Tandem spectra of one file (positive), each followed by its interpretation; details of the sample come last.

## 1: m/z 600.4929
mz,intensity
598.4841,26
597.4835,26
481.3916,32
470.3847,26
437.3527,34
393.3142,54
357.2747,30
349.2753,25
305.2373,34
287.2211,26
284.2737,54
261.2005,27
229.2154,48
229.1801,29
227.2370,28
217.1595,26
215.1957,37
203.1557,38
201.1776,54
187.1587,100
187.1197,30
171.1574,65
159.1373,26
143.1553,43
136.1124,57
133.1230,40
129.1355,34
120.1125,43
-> Low-mass fragments fit 143.1553 C8H19N2+, 136.1124 C9H14N+, 133.1230 C7H17O2+, 120.1125 C4H14N3O+. No formula scored well. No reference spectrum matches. RT = 3.4 min

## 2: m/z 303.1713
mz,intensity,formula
301.2003,17,
257.1043,27,
256.0969,100,
245.1651,17,C15H21N2O+ loss of C2H2O2
228.1027,27,C14H14NO2+ loss of C3H9NO
225.1460,13,
225.0966,14,
219.0934,12,
214.0867,21,C13H12NO2+ loss of C4H11NO
212.0879,19,
211.1009,17,
211.0760,14,C14H11O2+ loss of C3H12N2O
200.1049,23,C13H14NO+
188.1092,21,
186.0881,12,
180.1011,55,C10H14NO2+
174.0874,14,
170.0947,16,C12H12N+
162.0559,90,C9H8NO2+
146.0796,12,C6H12NO3+
137.0050,13,
124.0749,12,C7H10NO+
122.0350,12,
121.0874,18,
120.0810,16,C8H10N+
112.0235,12,
108.0589,12,
94.0649,14,C6H8N+
-> Ion formula probably C17H23N2O3+. Another ion of the same compound would help confirm this. RT = 3.7 min

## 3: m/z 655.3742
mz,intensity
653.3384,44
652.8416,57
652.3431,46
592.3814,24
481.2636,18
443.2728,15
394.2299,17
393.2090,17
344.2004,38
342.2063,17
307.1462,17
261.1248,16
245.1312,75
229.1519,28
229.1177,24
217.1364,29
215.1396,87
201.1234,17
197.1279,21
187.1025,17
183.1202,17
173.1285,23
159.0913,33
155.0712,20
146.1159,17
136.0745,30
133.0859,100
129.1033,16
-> Low-mass fragments fit 129.1033 C6H13N2O+. No formula scored well. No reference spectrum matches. RT = 3.5 min

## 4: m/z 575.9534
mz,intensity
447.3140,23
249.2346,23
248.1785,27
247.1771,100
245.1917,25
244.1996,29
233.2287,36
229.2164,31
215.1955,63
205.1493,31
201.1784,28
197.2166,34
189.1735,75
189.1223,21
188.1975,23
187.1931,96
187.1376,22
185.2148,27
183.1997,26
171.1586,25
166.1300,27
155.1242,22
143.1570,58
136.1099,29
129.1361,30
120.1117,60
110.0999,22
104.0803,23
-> Low-mass fragments fit 171.1586 C8H19N4+, 120.1117 C4H14N3O+, 104.0803 C3H10N3O+. No formula scored well. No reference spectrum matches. RT = 3.4 min

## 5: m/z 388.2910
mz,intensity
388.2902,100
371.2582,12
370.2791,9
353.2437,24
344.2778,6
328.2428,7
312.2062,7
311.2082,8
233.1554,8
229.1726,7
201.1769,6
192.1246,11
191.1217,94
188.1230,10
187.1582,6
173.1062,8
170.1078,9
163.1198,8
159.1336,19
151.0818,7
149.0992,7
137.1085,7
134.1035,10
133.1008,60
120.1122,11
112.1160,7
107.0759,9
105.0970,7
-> Low-mass fragments fit 133.1008 C10H13+, 120.1122 C4H14N3O+. No formula scored well. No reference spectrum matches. RT = 3.4 min

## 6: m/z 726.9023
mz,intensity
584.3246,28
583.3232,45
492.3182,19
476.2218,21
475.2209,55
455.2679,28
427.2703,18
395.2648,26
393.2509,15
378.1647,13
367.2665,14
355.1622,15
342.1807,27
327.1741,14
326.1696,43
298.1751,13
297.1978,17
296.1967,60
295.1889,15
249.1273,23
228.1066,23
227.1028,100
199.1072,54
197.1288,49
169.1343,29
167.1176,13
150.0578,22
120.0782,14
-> Low-mass fragments fit 169.1343 C9H17N2O+. No formula scored well. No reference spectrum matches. RT = 4.1 min

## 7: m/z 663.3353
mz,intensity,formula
661.3365,6,
631.2708,7,
613.3439,9,
539.2304,6,
493.2454,7,
490.1934,8,C25H29N3NaO6+
481.2603,6,
466.1991,7,C25H28N3O6+
361.1608,6,
344.1667,23,
343.1638,100,
341.1492,10,
337.1147,7,
327.1755,6,
325.1184,11,
304.1416,7,
229.1581,6,C16H21O+
228.1324,6,
219.1277,6,
215.1014,7,
187.1071,6,C8H15N2O3+
172.1168,6,
171.1096,7,C6H16N2NaO2+
166.0870,12,C9H12NO2+
144.0789,6,C8H11NNa+
139.0374,7,
136.0775,8,
120.0783,9,C6H11NNa+
-> Likely formula C17H24N2O4 ([2M+Na]+, ion C34H48N4NaO8+). Another ion of the same compound would help confirm this. RT = 3.7 min

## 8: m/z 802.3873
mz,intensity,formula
802.3876,12,C40H52N9O9+ precursor
595.3459,13,
531.2840,10,
530.2817,32,
529.2736,100,
512.2457,11,
508.2128,8,
432.2258,8,
431.2121,10,
430.2018,8,
413.1974,12,
412.1979,46,
384.1997,15,
316.1530,12,
301.1621,15,
285.1397,11,
284.1405,56,
275.1244,11,
274.1201,18,
257.1487,9,
256.1446,35,C15H18N3O+
247.1433,12,
246.1429,40,
230.1149,9,
229.1182,20,
228.1348,18,C10H18N3O3+
187.0890,8,
159.0900,14,C10H11N2+
-> Likely formula C40H51N9O9 ([M+H]+, ion C40H52N9O9+). Class: Carboxylic acids and derivatives. RT = 3.7 min.
Possible structures for C40H51N9O9 [M+H]+ (probability): CC(C)C(NC(=O)C(CCC(N)=O)NC(=O)C(Cc1c[nH]c2ccccc12)NC(=O)C1CCCN1C(=O)C(Cc1c[nH]c2ccccc12)NC(=O)C(N)CO)C(=O)O (in silico) (18%) | other (82%)

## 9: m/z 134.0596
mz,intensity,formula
134.0593,94,C8H8NO+ precursor
130.9621,5,
118.9692,8,
118.0597,4,
117.9619,6,
117.0547,13,
116.0493,29,C8H6N+ loss of H2O
107.9467,6,
107.0691,28,
106.0640,100,C7H8N+ loss of CO
106.0377,16,
105.0323,84,C7H5O+ loss of CH3N
104.0500,22,C7H6N+ loss of CH2O
94.0402,5,
89.0364,6,
-> Likely formula C8H7NO ([M+H]+, ion C8H8NO+). RT = 3.3 min.
Possible structures for C8H7NO [M+H]+ (probability): 2-Oxindole, O=C1Cc2ccccc2N1 (22%) | 5-hydroxyindole, Oc1ccc2[nH]ccc2c1 (6%) | 2H-1,2-benzoxazine, C1=Cc2ccccc2ON1 (4%) | 4-Hydroxyindole, Oc1cccc2[nH]ccc12 (3%) | other (65%)

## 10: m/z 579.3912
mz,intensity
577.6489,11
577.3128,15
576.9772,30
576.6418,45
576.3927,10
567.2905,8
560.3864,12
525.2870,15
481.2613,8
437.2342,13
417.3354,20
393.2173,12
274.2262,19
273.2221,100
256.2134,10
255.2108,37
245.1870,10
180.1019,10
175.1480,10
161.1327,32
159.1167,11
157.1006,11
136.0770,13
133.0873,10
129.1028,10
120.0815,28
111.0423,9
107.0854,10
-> Neutral losses: C6H10O5 to 417.3354. Low-mass fragments fit 161.1327 C12H17+, 159.1167 C12H15+, 157.1006 C12H13+, 120.0815 C8H10N+, 107.0854 C8H11+. Often a marker: 120.0815 (phenylalanine immonium); isomers are possible. No formula scored well. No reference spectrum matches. RT = 3.6 min

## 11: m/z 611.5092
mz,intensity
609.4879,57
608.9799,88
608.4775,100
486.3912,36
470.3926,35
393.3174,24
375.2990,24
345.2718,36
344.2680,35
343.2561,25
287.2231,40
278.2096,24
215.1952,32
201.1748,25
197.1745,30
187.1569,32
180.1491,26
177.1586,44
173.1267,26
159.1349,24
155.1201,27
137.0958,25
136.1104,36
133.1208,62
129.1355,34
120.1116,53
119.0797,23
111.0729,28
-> Low-mass fragments fit 133.1208 C7H17O2+, 120.1116 C4H14N3O+. No formula scored well. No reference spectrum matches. RT = 3.4 min

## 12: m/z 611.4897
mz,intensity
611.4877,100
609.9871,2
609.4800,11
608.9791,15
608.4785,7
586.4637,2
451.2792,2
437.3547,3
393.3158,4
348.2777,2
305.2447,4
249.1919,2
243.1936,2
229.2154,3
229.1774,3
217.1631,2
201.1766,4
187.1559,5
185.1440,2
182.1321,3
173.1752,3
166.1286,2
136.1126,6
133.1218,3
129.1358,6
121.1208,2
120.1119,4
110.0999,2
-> Low-mass fragments fit 173.1752 C8H21N4+, 136.1126 C9H14N+, 133.1218 C7H17O2+, 120.1119 C4H14N3O+. No formula scored well. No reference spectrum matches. RT = 3.4 min

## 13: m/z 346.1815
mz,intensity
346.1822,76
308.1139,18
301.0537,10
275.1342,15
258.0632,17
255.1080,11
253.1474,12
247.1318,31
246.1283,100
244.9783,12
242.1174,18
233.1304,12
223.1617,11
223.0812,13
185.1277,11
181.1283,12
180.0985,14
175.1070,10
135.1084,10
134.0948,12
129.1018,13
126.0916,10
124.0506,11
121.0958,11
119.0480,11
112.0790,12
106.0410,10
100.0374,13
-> Low-mass fragments fit 121.0958 C4H13N2O2+. No formula scored well. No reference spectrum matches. RT = 4.1 min

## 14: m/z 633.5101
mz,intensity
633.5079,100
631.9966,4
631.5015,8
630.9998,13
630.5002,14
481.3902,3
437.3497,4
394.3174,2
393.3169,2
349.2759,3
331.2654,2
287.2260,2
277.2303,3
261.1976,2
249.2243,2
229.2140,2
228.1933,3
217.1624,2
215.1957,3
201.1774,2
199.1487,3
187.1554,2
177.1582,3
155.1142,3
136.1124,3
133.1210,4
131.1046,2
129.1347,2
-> Low-mass fragments fit 136.1124 C9H14N+, 133.1210 C7H17O2+. No formula scored well. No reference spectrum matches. RT = 3.4 min

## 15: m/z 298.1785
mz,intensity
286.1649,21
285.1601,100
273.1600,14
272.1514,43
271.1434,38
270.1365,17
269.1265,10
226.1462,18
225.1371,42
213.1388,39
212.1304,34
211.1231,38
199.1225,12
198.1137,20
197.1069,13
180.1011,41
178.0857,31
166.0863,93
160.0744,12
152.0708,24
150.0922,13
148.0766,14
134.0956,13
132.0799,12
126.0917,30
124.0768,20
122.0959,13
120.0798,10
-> Low-mass fragments fit 150.0922 C9H12NO+, 124.0768 C7H10NO+. No formula scored well. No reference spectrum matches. RT = 3.8 min

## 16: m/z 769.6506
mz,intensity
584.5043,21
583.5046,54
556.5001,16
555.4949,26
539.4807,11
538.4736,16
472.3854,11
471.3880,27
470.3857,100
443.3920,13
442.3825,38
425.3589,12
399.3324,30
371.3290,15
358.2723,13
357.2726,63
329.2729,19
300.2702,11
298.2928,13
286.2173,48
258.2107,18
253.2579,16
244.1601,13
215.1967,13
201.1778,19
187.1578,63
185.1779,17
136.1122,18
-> Low-mass fragments fit 136.1122 C9H14N+. No formula scored well. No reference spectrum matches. RT = 3.4 min

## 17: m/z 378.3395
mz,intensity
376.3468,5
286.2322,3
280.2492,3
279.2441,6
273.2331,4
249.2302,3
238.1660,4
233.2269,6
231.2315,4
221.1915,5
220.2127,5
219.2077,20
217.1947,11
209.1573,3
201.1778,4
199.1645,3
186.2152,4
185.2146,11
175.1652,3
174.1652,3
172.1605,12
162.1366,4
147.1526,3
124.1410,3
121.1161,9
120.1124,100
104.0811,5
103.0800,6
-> Low-mass fragments fit 120.1124 C4H14N3O+, 104.0811 C3H10N3O+. No formula scored well. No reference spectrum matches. RT = 3.4 min

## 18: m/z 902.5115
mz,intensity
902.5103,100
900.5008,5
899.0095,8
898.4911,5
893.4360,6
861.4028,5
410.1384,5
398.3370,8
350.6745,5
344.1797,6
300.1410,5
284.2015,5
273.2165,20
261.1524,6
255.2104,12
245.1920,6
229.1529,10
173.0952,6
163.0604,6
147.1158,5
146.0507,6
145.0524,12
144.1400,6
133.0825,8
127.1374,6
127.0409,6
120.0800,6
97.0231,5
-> Likely formula C45H75NO17 ([M+H]+, ion C45H76NO17+). RT = 3.7 min

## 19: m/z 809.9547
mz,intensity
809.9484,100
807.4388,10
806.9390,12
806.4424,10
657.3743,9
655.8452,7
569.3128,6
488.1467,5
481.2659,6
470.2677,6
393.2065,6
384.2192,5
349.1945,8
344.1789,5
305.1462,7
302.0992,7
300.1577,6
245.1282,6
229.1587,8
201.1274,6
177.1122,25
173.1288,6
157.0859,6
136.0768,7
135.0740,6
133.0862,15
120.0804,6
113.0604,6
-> Low-mass fragments fit 120.0804 C8H10N+, 113.0604 C6H9O2+. Often a marker: 120.0804 (phenylalanine immonium); isomers are possible. No formula scored well. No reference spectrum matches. RT = 3.6 min

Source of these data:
Organism or sample type: Homo sapiens
MS platform: maXis
Method: organic extract, maXis
Material: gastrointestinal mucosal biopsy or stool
Data set: Human dataset
Keywords: Human, Gastrointestinal tract
